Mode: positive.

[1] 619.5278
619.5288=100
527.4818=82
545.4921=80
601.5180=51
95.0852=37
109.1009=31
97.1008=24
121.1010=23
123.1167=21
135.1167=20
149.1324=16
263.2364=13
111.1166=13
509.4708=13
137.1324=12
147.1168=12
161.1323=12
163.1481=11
Best ion formula, uncertain: C39H71O5+. Retention 22.6 min.
Peaks:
95.0852 C7H11+
97.1008 C7H13+
109.1009 C8H13+
111.1166 C8H15+
121.1010 C9H13+
123.1167 C9H15+
135.1167 C10H15+
137.1324 C10H17+
147.1168 C11H15+
149.1324 C11H17+
161.1323 C12H17+
163.1481 C12H19+
263.2364 C18H31O+
509.4708 C36H61O+
527.4818 C36H63O2+ (loss of C3H8O3)
545.4921 C36H65O3+ (loss of C3H6O2)
601.5180 C39H69O4+ (loss of H2O)
619.5288 C39H71O5+ (precursor)

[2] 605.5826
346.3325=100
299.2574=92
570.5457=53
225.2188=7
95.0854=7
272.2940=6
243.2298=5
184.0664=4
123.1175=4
Mass differences fit H2O + NH3 to 570.5457. Low-mass fragments fit 95.0854 C7H11+. Formula: undetermined. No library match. Retention 22.7 min.

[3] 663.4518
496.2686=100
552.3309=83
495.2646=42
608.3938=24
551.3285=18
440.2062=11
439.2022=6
Likely Tris(2,4-di-tert-butylphenyl)phosphate, CC(C)(C)c1ccc(OP(=O)(Oc2ccc(C(C)(C)C)cc2C(C)(C)C)Oc2ccc(C(C)(C)C)cc2C(C)(C)C)c(C(C)(C)C)c1 (C42H63O4P, [M+H]+). Retention 21.3 min.

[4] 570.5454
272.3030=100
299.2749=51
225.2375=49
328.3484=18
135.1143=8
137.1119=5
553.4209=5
Best ion formula, uncertain: C35H72NO4+. A better scan would help confirm this. Retention 22.7 min.

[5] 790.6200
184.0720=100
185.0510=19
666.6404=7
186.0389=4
A weak lead: PC 36:1, C44H86NO8P, [M+H]+. The selected precursor is its M+2 isotope peak. Retention 22.3 min.

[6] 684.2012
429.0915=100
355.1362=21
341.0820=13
Likely siloxane background ion. A better scan would help confirm this. Retention 21.7 min.

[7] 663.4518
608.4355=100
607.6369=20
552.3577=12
Likely Tris(2,4-di-tert-butylphenyl)phosphate, CC(C)(C)c1ccc(OP(=O)(Oc2ccc(C(C)(C)C)cc2C(C)(C)C)Oc2ccc(C(C)(C)C)cc2C(C)(C)C)c(C(C)(C)C)c1 (C42H63O4P, [M+H]+). Class: Organic phosphoric acids and derivatives. A better scan would help confirm this. Retention 21.3 min.
Candidates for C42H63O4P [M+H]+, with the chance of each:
Tris(2,4-di-tert-butylphenyl)phosphate, CC(C)(C)c1ccc(OP(=O)(Oc2ccc(C(C)(C)C)cc2C(C)(C)C)Oc2ccc(C(C)(C)C)cc2C(C)(C)C)c(C(C)(C)C)c1 (0.77)
none of these (0.23)
Peaks:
608.4355 C39H61O3P+•

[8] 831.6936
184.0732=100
Ion C47H96N2O7P+, likely [M+H]+ of C47H95N2O7P; structure open. Retention 22.6 min.
Peaks:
184.0732 C5H15NO4P+

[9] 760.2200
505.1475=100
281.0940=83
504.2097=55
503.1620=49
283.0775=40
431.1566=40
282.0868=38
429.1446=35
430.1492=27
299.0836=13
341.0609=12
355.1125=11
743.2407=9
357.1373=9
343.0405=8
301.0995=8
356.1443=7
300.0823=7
Likely siloxane background ion. A better scan would help confirm this. Retention 22.8 min.

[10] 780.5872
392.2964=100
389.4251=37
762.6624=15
Ion formula C45H83NO7P+; adduct and structure open. A better scan would help confirm this. Retention 22.8 min.

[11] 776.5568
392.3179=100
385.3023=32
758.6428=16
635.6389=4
Ion formula C45H79NO7P+; adduct and structure open. A better scan would help confirm this. Retention 21.7 min.

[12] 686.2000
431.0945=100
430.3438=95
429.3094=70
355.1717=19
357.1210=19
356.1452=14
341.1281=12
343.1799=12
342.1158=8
Likely siloxane background ion. A better scan would help confirm this. Retention 21.7 min.

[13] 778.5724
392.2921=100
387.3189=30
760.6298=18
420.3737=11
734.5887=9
Best ion formula, uncertain: C45H81NO7P+. Class: Glycerophospholipids. Retention 22.5 min.
Peaks:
392.2921 C20H43NO4P+

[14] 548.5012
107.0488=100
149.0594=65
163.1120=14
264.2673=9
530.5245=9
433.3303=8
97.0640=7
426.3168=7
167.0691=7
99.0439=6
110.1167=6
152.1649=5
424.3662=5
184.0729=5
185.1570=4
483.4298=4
[M+NH4]+ of C35H62O3; probably Irganox 1076, CCCCCCCCCCCCCCCCCCOC(=O)CCc1cc(C(C)(C)C)c(O)c(C(C)(C)C)c1 or a near isomer. Class: Fatty Acyls. Retention 23.5 min.
Candidates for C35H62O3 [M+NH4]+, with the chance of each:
Irganox 1076, CCCCCCCCCCCCCCCCCCOC(=O)CCc1cc(C(C)(C)C)c(O)c(C(C)(C)C)c1 (0.39)
docosyl 3-(3-tert-butyl-4-hydroxyphenyl)propanoate, CCCCCCCCCCCCCCCCCCCCCCOC(=O)CCc1ccc(O)c(C(C)(C)C)c1 (0.13)
hexacosyl 3-(4-hydroxyphenyl)propanoate, CCCCCCCCCCCCCCCCCCCCCCCCCCOC(=O)CCc1ccc(O)cc1 (0.07)
CCCCCCCCCCCCCCC(CCC)OC(=O)CCc1cc(C(C)(C)C)c(O)c(C(C)(C)C)c1 (0.04)
CCCCCCCCCCCC(CCCCCC)OC(=O)CCc1cc(C(C)(C)C)c(O)c(C(C)(C)C)c1 (0.04)
none of these (0.33)
Peaks:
97.0640 C6H9O+
99.0439 C5H7O2+
107.0488 C7H7O+
149.0594 C9H9O2+
163.1120 C11H15O+
167.0691 C9H11O3+
264.2673 C18H34N+

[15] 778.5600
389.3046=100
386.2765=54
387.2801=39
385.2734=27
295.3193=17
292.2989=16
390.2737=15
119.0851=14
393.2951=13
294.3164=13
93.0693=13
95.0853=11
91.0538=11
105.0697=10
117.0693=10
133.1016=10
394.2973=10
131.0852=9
Low-mass fragments fit 131.0852 C10H11+, 119.0851 C9H11+, 117.0693 C9H9+, 105.0697 C8H9+, 95.0853 C7H11+, 93.0693 C7H9+, 91.0538 C7H7+. Formula: undetermined. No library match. Retention 21.6 min.

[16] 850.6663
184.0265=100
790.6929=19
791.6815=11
Best ion formula, uncertain: C50H93NO7P+. A better scan would help confirm this. Much of the strong signal is not assigned to this ion. Retention 23.1 min.

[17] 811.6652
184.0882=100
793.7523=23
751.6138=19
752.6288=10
Likely the lipid SM 42:3;O2 (C47H91N2O6P, [M+H]+). A better scan would help confirm this. Retention 22.2 min.
Peaks:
752.6288 C45H87NO5P+ (loss of C2H5NO)

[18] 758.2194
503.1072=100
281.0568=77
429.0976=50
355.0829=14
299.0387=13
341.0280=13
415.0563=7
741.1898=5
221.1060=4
Likely siloxane background ion. A better scan would help confirm this. Retention 22.8 min.

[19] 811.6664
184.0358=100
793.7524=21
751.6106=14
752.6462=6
Ion C47H92N2O6P+, likely [M+H]+ of C47H91N2O6P; structure open. A better scan would help confirm this. Retention 22.5 min.
Peaks:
184.0358 C4H11NO5P+
751.6106 C44H84N2O5P+ (loss of C3H8O)

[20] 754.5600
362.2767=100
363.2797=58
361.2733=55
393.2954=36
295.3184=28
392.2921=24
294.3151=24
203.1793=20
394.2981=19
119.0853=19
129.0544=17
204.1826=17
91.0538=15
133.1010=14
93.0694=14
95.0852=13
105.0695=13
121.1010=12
Low-mass fragments fit 133.1010 C10H13+, 129.0544 C6H9O3+, 121.1010 C9H13+, 119.0853 C9H11+, 105.0695 C8H9+, 95.0852 C7H11+, 93.0694 C7H9+, 91.0538 C7H7+. Formula: undetermined. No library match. Retention 21.9 min.

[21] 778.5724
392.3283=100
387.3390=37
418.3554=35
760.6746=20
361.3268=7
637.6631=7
Best ion formula, uncertain: C45H81NO7P+. Retention 22.0 min.
Peaks:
392.3283 C21H47NO3P+

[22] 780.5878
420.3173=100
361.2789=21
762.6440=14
Best ion formula, uncertain: C45H83NO7P+. A better scan would help confirm this. Retention 23.1 min.

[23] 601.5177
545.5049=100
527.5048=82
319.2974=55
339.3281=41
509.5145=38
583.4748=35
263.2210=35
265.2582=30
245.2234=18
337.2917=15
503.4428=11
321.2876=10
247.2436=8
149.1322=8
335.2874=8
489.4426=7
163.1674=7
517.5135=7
Best ion formula, uncertain: C39H69O4+. Retention 22.5 min.

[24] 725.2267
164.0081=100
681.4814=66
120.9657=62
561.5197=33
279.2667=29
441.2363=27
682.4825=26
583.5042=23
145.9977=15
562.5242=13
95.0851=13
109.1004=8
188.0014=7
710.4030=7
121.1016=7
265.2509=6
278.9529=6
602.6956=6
Low-mass fragments fit 109.1004 C8H13+, 95.0851 C7H11+. Formula: undetermined. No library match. Retention 21.8 min.

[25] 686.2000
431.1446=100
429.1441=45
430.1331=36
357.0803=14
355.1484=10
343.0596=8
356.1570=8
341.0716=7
Likely siloxane background ion. A better scan would help confirm this. Retention 21.8 min.

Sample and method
Organism: Homo sapiens
Acquired on: LTQ Velos ETD
Run details: method: LC-MS/MS lipidomics positive mode; material: blood plasma; clinical group: reference population, no known metabolic disease
Project: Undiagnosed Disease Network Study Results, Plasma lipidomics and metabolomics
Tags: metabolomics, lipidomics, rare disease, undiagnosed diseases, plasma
